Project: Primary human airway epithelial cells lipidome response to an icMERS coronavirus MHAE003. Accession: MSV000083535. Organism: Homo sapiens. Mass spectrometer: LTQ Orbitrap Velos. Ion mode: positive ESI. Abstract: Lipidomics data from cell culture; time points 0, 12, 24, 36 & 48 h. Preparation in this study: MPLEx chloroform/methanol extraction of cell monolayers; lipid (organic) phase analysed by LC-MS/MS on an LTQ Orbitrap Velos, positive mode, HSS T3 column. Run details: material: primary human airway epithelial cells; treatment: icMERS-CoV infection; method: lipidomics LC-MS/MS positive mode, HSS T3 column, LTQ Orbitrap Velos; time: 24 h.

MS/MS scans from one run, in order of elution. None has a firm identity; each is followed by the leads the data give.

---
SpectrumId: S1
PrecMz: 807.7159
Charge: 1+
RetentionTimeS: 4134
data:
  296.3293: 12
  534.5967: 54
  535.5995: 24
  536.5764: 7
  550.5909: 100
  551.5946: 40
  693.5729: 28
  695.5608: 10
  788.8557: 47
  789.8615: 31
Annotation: Ion formula probably C49H95N2O6+. This ion alone may not settle the call.

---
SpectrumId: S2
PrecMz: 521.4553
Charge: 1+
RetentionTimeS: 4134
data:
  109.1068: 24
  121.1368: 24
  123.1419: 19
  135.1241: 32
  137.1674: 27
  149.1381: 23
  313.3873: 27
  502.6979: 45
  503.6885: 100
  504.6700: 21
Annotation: The ion is C33H61O4+. A better scan would help confirm this.

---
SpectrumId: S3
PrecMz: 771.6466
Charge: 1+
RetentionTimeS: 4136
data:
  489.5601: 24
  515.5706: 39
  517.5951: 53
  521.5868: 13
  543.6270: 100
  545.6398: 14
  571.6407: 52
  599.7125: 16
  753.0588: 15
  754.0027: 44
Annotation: The ion is C47H88NaO6+. A better scan would help confirm this.

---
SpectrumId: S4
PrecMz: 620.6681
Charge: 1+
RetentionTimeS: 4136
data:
  97.1012: 2  # C7H13+
  109.1012: 2  # C8H13+
  123.1168: 2  # C9H15+
  284.2947: 16  # C18H38NO+
  296.2945: 4  # C19H38NO+
  300.3256: 2  # C19H42NO+
  340.3573: 12  # C22H46NO+
  352.3578: 3  # C23H46NO+
  602.6208: 3
  620.6721: 100  # precursor
Annotation: Ion C42H86NO+, likely [M+H]+ of C42H85NO; structure open.
Structure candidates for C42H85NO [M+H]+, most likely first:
  11% N-icosyldocosanamide, CCCCCCCCCCCCCCCCCCCCCC(=O)NCCCCCCCCCCCCCCCCCCCC
  11% N-tetracosyloctadecanamide, CCCCCCCCCCCCCCCCCCCCCCCCNC(=O)CCCCCCCCCCCCCCCCC
  78% not listed

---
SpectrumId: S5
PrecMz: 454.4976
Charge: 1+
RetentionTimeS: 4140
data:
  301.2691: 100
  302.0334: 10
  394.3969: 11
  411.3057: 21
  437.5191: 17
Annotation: The ion is C30H64NO+. A better scan would help confirm this.

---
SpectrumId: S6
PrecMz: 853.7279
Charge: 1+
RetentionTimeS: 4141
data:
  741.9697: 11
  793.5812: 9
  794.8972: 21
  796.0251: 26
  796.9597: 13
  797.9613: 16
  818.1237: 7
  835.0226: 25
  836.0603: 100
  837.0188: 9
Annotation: Ion formula probably C55H97O6+. A better scan would help confirm this.

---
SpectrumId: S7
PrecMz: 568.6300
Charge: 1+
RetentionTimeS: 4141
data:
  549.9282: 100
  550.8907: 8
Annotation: Likely inorganic or metal-containing ion. A better scan would help confirm this.

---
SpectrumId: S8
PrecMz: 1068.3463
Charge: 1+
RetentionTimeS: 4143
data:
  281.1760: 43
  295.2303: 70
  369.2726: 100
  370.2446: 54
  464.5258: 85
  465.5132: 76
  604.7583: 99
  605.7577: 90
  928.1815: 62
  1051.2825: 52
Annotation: Likely siloxane background ion. A better scan would help confirm this.

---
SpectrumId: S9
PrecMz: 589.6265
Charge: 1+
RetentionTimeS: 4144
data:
  95.0857: 80  # C7H11+
  97.1013: 60  # C7H13+
  99.0806: 22  # C6H11O+
  109.1012: 100  # C8H13+
  111.1170: 46  # C8H15+
  123.1169: 89  # C9H15+
  137.1325: 46  # C10H17+
  151.1481: 43  # C11H19+
  165.1638: 19  # C12H21+
  348.3626: 24
Annotation: Ion formula probably C41H81O+.

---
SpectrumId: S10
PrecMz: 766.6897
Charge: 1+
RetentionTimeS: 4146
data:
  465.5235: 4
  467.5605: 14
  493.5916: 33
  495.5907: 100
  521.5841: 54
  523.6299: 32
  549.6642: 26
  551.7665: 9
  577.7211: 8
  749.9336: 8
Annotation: Ion formula probably C47H92NO6+.

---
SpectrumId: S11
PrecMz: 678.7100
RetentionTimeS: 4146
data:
  155.1177: 1
  321.3169: 1  # C22H41O+
  323.3308: 14  # C22H43O+
  352.3930: 1  # C24H50N+
  354.3726: 2  # C23H48NO+
  356.3875: 2  # C23H50NO+
  366.3704: 1
  368.3889: 1  # C24H50NO+
  660.7022: 9  # C45H90NO+ (H2O lost)
  678.7123: 100  # precursor
Annotation: Ion formula probably C45H92NO2+.

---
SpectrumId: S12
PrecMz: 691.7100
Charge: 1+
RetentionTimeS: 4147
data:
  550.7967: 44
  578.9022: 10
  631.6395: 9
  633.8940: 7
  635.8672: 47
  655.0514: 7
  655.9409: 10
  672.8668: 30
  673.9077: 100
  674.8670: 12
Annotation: Likely inorganic or metal-containing ion.

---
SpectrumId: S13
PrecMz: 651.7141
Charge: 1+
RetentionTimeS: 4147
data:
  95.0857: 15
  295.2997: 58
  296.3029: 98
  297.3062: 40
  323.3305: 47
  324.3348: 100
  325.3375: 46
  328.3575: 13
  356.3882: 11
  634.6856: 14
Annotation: Low-mass fragments fit 95.0857 C7H11+.

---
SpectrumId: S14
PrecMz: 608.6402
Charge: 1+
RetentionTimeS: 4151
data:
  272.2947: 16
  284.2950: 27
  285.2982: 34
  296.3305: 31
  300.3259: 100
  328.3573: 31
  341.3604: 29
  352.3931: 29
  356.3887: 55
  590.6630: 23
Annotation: Likely inorganic or metal-containing ion. A better scan would help confirm this.

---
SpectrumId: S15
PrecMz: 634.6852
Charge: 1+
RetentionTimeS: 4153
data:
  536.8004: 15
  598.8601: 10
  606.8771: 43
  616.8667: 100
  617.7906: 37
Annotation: Likely inorganic or metal-containing ion.
